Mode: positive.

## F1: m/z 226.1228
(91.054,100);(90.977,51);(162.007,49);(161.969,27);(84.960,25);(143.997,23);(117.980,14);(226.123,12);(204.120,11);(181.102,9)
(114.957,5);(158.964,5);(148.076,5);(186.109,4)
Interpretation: Tentative composition C15H16NO+. Much of the strong signal is not assigned to this ion. RT 8.3 min.

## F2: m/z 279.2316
(149.024,100);(219.057,90);(81.070,53) [C6H9+];(279.232,48) [C18H31O2+ (precursor)];(95.086,45) [C7H11+];(80.948,37);(57.070,34) [C4H9+];(67.055,32) [C5H7+];(109.101,31) [C8H13+];(85.101,29) [C6H13+]
(113.096,16) [C7H13O+];(69.070,13) [C5H9+];(200.919,12);(133.101,11) [C10H13+]
Interpretation: Ion formula C18H31O2+; adduct and structure open. (p = 1.00). RT 8.3 min.

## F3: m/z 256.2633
(256.264,100) [C16H34NO+ (precursor)];(95.086,40) [C7H11+];(239.237,34) [C16H31O+ (loss of NH3)];(232.928,24);(57.070,20) [C4H9+];(169.159,17) [C11H21O+ (loss of C5H13N)];(85.101,15) [C6H13+];(71.086,12) [C5H11+];(84.960,12);(250.939,12)
(81.070,11) [C6H9+];(89.060,9);(204.934,9);(109.101,7) [C8H13+]
Interpretation: C16H34NO+; most likely C16H33NO as [M+H]+. No structure assigned. (p = 0.81). RT 8.3 min.

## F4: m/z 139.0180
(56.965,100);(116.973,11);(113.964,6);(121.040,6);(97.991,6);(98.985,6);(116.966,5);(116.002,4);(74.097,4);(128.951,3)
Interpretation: Likely inorganic or metal-containing ion. (p = 0.80). RT 8.4 min.

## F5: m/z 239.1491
(89.060,100) [C4H9O2+];(91.054,71) [C7H7+];(123.081,18) [C8H11O+];(95.086,17) [C7H11+];(133.086,16) [C6H13O3+];(57.070,13) [C4H9+];(133.101,12);(84.960,11);(105.034,11) [C7H5O+];(181.101,11)
(109.101,10) [C8H13+];(103.980,10);(104.087,9);(53.940,6)
Interpretation: Tentatively pentaethylene glycol, OCCOCCOCCOCCOCCO (C10H22O6, [M+H]+). (p = 0.52). RT 8.4 min.
Possible structures for C10H22O6 [M+H]+ (probability): pentaethylene glycol, OCCOCCOCCOCCOCCO 0.52 | other 0.48

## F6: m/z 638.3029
(69.034,100) [C4H5O+];(155.070,43) [C8H11O3+];(87.044,14) [C4H7O2+];(259.118,8) [C12H19O6+];(173.081,8) [C8H13O4+];(241.105,3)
Interpretation: Likely CC(O)CC(=O)OC(C)CC(=O)OC(C)CC(=O)OC(C)CC(=O)OC(C)CC(=O)OC(C)CC(=O)OC(C)CC(=O)O (C28H44O15, [M+NH4]+). Class: Carboxylic acids and derivatives. (p = 0.77). RT 8.5 min.
Possible structures for C28H44O15 [M+NH4]+ (probability): CC(O)CC(=O)OC(C)CC(=O)OC(C)CC(=O)OC(C)CC(=O)OC(C)CC(=O)OC(C)CC(=O)OC(C)CC(=O)O 0.77 | other 0.23

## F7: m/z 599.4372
(59.050,100) [C3H7O+];(117.091,29) [C6H13O2+];(175.133,13) [C9H19O3+];(57.034,4);(302.055,3);(295.164,3)
Interpretation: Likely PPG (10), CC(O)COC(C)COC(C)COC(C)COC(C)COC(C)COC(C)COC(C)COC(C)COC(C)CO or a close isomer (C30H62O11, [M+H]+). Class: Organooxygen compounds. (p = 0.82). RT 8.5 min.
Possible structures for C30H62O11 [M+H]+ (probability): PPG (10), CC(O)COC(C)COC(C)COC(C)COC(C)COC(C)COC(C)COC(C)COC(C)COC(C)CO 0.44 | CC(O)COC(C)COC(C)COC(C)COC(C)COCC(C)OCC(C)OCC(C)OCC(C)OCC(C)O 0.11 | other 0.45

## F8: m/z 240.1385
(91.054,100) [C7H7+];(240.139,34) [C16H18NO+ (precursor)];(120.081,22) [C8H10N+];(181.101,21) [C14H13+ (loss of C2H5NO)];(57.070,9) [C4H9+];(89.060,8)
Interpretation: Tentatively N,N-dibenzylacetamide, CC(=O)N(Cc1ccccc1)Cc1ccccc1 (C16H17NO, [M+H]+). Class: Benzene and substituted derivatives. (p = 0.58). RT 8.6 min.
Possible structures for C16H17NO [M+H]+ (probability): N,N-dibenzylacetamide, CC(=O)N(Cc1ccccc1)Cc1ccccc1 0.58 | other 0.42

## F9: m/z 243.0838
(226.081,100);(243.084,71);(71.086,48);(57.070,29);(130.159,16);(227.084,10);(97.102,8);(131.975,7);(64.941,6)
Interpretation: Unknown. RT 8.6 min.

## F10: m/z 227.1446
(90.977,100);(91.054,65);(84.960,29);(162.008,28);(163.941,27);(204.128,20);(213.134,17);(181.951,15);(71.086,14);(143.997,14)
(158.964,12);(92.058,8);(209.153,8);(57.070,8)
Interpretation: Unknown. RT 8.7 min.

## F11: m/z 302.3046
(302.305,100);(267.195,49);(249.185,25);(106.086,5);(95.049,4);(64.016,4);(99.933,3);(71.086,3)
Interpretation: Tentative composition C18H40NO2+. RT 8.8 min.

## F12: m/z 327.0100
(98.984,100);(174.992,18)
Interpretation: Tentative composition C9H19Cl3O4P+. (p = 0.80). RT 8.8 min.
Possible structures for C9H18Cl3O4P [M+H]+ (probability): Tris(2-chloropropyl) phosphate, CC(Cl)COP(=O)(OCC(C)Cl)OCC(C)Cl 0.38 | Tris(1-chloro-2-propyl)phosphate, CC(CCl)OP(=O)(OC(C)CCl)OC(C)CCl 0.17 | bis(1-chloropropan-2-yl) 2-chloropropyl phosphate, CC(Cl)COP(=O)(OC(C)CCl)OC(C)CCl 0.06 | 1-chloropropan-2-yl bis(2-chloropropyl) phosphate, CC(Cl)COP(=O)(OCC(C)Cl)OC(C)CCl 0.04 | Tris(3-chloropropyl) phosphate, O=P(OCCCCl)(OCCCCl)OCCCCl 0.04 | other 0.31

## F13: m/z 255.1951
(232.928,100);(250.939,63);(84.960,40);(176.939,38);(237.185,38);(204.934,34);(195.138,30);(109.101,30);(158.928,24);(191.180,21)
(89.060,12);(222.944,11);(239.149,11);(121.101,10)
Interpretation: Neutral losses: H2O to 237.185, CH2O2 + H2O to 191.180. RT 8.9 min.

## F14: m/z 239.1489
(89.060,100) [C4H9O2+];(57.071,16) [C4H9+];(216.951,11);(123.081,11) [C8H11O+];(133.086,10) [C6H13O3+];(59.050,9) [C3H7O+];(81.070,9) [C6H9+];(90.977,8);(82.032,7);(62.954,6)
Interpretation: Likely pentaethylene glycol, OCCOCCOCCOCCOCCO (C10H22O6, [M+H]+). Class: Organooxygen compounds. (p = 0.85). RT 9.1 min.
Possible structures for C10H22O6 [M+H]+ (probability): pentaethylene glycol, OCCOCCOCCOCCOCCO 0.85 | other 0.15

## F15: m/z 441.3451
(441.346,100) [C26H46N2NaO2+ (precursor)];(338.307,11) [C21H40NO2+];(59.050,11) [C3H7O+];(117.092,4) [C6H13O2+];(87.045,3) [C4H7O2+];(375.398,3);(235.095,3);(386.208,3);(179.095,3) [C10H13NO2+•];(203.203,3)
(86.970,3);(221.930,3);(55.027,2)
Interpretation: C26H46N2NaO2+; most likely C26H46N2O2 as [M+Na]+. No structure assigned. This ion alone may not settle the call. (p = 0.79). RT 9.2 min.

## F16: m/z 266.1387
(224.092,100) [C11H14NO4+ (loss of C3H6)];(196.060,54) [C9H10NO4+ (loss of C5H10)];(266.139,27) [C14H20NO4+ (precursor)];(87.044,18) [C4H7O2+];(149.170,4);(59.061,4);(224.070,4);(59.050,3);(71.086,3)
Interpretation: Tentative composition C14H20NO4+. (p = 0.74). RT 9.2 min.

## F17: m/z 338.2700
(338.268,100) [C20H36NO3+ (precursor)];(171.138,19) [C10H19O2+];(296.150,6);(227.841,5);(103.889,4)
Interpretation: Tentative composition C20H36NO3+. (p = 0.89). RT 9.2 min.

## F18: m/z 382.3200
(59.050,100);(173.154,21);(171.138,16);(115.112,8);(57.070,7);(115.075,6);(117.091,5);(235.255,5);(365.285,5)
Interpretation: Unknown. RT 9.3 min.

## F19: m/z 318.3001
(318.300,100) [C18H40NO3+ (precursor)];(270.279,36) [C17H36NO+ (loss of CH4O2)];(74.060,8) [C3H8NO+];(88.076,8) [C4H10NO+];(58.066,6) [C3H8N+];(56.050,6) [C3H6N+];(122.081,6) [C4H12NO3+];(97.101,3) [C7H13+];(118.086,2) [C5H12NO2+];(271.283,2)
(71.086,2) [C5H11+];(57.070,2) [C4H9+];(95.085,2) [C7H11+];(223.739,2)
Interpretation: [M+H]+ of C18H39NO3; a weak lead is N,N-bis(2-hydroxyethyl)tetradecan-1-amine oxide, CCCCCCCCCCCCCC[N+]([O-])(CCO)CCO or something close to it. Class: Organonitrogen compounds. (p = 0.68). RT 9.3 min.
Possible structures for C18H39NO3 [M+H]+ (probability): N,N-bis(2-hydroxyethyl)tetradecan-1-amine oxide, CCCCCCCCCCCCCC[N+]([O-])(CCO)CCO 0.68 | other 0.32

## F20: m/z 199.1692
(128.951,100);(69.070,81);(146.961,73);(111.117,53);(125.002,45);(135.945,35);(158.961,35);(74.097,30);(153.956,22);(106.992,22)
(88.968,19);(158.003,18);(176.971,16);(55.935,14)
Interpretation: C12H23O2+; most likely C12H22O2 as [M+H]+. No structure assigned. Much of the strong signal is not assigned to this ion. RT 9.3 min.

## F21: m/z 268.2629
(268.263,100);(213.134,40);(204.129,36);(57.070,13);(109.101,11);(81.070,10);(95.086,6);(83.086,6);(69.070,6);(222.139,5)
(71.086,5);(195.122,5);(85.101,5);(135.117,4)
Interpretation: Tentative composition C17H34NO+. RT 9.4 min.

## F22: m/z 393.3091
(393.308,100) [C21H42N2NaO3+ (precursor)];(335.303,52) [C19H40N2NaO+ (loss of C2H2O2)];(126.053,50) [C4H9NNaO2+];(290.245,44) [C17H33NNaO+];(268.264,24) [C17H34NO+];(336.305,5);(120.158,4);(274.995,4);(58.062,3)
Interpretation: Likely Myristamidopropyl betaine, CCCCCCCCCCCCCC(=O)NCCC[N+](C)(C)CC(=O)[O-] or a close isomer (C21H42N2O3, [M+Na]+). Class: Carboxylic acids and derivatives. (p = 0.74). RT 9.4 min.
Possible structures for C21H42N2O3 [M+Na]+ (probability): Myristamidopropyl betaine, CCCCCCCCCCCCCC(=O)NCCC[N+](C)(C)CC(=O)[O-] 0.74 | other 0.26

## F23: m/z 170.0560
(88.953,100);(170.056,96) [C6H8N3O3+ (precursor)];(87.019,71) [C2H3N2O2+ (loss of C4H5NO)];(84.045,58) [C4H6NO+ (loss of C2H2N2O2)];(130.025,47) [C3H4N3O3+ (loss of C3H4)];(127.050,42) [C5H7N2O2+ (loss of HNCO)];(106.963,34);(86.956,26);(89.071,25);(165.022,23)
(86.964,22);(58.066,21) [C3H8N+];(69.070,8);(69.993,8) [C2NO2+]
Interpretation: Tentative composition C6H8N3O3+. (p = 0.60). RT 9.4 min.

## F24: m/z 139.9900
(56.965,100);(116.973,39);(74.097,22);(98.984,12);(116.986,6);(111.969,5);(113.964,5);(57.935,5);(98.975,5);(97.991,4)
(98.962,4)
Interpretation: Likely inorganic or metal-containing ion. (p = 0.80). RT 9.4 min.

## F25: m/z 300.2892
(282.279,100) [C18H36NO+ (loss of H2O)];(300.290,26) [C18H38NO2+ (precursor)];(100.076,16) [C5H10NO+];(89.060,14);(86.061,10) [C4H8NO+];(133.086,9);(283.177,5);(282.307,4)
Interpretation: Tentatively the lipid SPB 18:1;O2 (C18H37NO2, [M+H]+). (p = 0.56). RT 9.5 min.

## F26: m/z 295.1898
(221.117,100) [C13H17O3+ (loss of C4H10O)];(85.029,69) [C4H5O2+];(57.070,35) [C4H9+];(90.977,32);(101.024,31) [C4H5O3+];(193.122,28) [C12H17O2+];(295.191,28) [C17H27O4+ (precursor)];(175.111,22) [C12H15O+];(239.128,19) [C13H19O4+ (loss of C4H8)];(139.112,14) [C9H15O+]
(203.107,12);(133.101,11) [C10H13+];(165.055,11) [C9H9O3+];(83.086,11) [C6H11+]
Interpretation: C17H27O4+; most likely C17H26O4 as [M+H]+. No structure assigned. (p = 0.87). RT 9.5 min.

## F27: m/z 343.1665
(132.044,100) [C8H6NO+];(240.233,34);(297.123,20) [C17H17N2O3+ (loss of C2H6O)];(251.082,12);(178.087,6) [C10H12NO2+];(150.055,5) [C8H8NO2+];(89.060,4);(269.092,3)
Interpretation: [M+H]+ of C19H22N2O4; a weak lead is CCOC(=O)Nc1ccccc1Cc1ccccc1NC(=O)OCC or something close to it. Class: Benzene and substituted derivatives. (p = 0.52). RT 9.5 min.
Possible structures for C19H22N2O4 [M+H]+ (probability): CCOC(=O)Nc1ccccc1Cc1ccccc1NC(=O)OCC 0.32 | CCOC(=O)Nc1ccc(Cc2ccc(NC(=O)OCC)cc2)cc1 0.26 | CCOC(=O)Nc1ccc(Cc2ccccc2NC(=O)OCC)cc1 0.06 | other 0.36

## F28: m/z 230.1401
(230.140,100) [C12H16N5+ (precursor)];(189.114,16) [C10H13N4+ (loss of C2H3N)];(148.087,10) [C8H10N3+ (loss of C4H6N2)];(58.066,5) [C3H8N+];(129.055,5);(173.088,4);(131.089,4);(50.905,3)
Interpretation: Tentative composition C12H16N5+. (p = 0.51). RT 9.5 min.

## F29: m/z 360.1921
(132.044,100) [C8H6NO+];(297.122,54) [C17H17N2O3+ (loss of C2H9NO)];(178.086,15) [C10H12NO2+];(251.082,14);(150.055,6) [C8H8NO2+];(298.127,4)
Interpretation: C19H26N3O4+; most likely C19H22N2O4 as [M+NH4]+. No structure assigned. (p = 0.78). RT 9.5 min.
Possible structures for C19H22N2O4 [M+NH4]+ (probability): CCOC(=O)Nc1ccccc1Cc1ccccc1NC(=O)OCC 0.44 | CCOC(=O)Nc1ccc(Cc2ccc(NC(=O)OCC)cc2)cc1 0.20 | other 0.36

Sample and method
MS platform: Q-Exactive plus
This injection: run type: blank
Data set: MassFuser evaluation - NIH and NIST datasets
